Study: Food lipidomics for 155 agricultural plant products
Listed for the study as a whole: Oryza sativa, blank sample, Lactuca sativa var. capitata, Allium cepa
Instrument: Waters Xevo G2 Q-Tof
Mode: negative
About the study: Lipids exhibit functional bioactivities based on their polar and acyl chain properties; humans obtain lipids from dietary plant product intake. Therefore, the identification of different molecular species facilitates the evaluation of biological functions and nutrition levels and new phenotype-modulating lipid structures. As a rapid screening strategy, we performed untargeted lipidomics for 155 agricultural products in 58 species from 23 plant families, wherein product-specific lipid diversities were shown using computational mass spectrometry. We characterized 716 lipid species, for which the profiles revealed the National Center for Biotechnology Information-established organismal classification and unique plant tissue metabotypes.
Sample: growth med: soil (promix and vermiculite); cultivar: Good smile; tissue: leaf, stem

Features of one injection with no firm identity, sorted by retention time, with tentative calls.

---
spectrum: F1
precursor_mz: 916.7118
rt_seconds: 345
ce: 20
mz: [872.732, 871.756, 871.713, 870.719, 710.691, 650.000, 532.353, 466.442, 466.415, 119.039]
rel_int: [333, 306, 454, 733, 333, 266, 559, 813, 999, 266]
annotation: [null, null, null, null, null, null, "C27H50NO9-", "C33H56N-", null, null]
Assignment: Best ion formula, uncertain: C51H98NO12-.

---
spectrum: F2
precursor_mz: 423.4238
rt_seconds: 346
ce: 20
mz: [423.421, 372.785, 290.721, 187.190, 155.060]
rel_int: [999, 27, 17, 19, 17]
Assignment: Best ion formula, uncertain: C28H55O2-.

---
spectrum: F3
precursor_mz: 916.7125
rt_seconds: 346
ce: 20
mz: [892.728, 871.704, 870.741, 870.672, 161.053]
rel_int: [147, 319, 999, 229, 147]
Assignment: The ion is C51H98NO12-. A better scan would help confirm this. Much of the strong signal is not assigned to this ion.

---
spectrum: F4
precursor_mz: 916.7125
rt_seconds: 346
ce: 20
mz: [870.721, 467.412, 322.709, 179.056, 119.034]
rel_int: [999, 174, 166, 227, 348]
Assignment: The ion is C51H98NO12-.

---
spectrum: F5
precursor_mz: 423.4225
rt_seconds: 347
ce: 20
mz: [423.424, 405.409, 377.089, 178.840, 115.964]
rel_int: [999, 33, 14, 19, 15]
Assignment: Ion C28H55O2-, likely [M-H]- of C28H56O2; structure open.

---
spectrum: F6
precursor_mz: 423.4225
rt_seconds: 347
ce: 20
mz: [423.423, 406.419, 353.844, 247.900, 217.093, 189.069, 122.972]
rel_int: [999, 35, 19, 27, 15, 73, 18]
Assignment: Best ion formula, uncertain: C28H55O2-.

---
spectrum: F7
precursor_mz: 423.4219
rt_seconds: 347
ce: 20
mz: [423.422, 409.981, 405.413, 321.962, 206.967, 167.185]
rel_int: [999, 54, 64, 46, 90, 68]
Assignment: The ion is C28H55O2-.

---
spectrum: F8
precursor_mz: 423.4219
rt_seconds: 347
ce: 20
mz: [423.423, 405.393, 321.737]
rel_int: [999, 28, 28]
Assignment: Best ion formula, uncertain: C28H55O2-. A better scan would help confirm this.
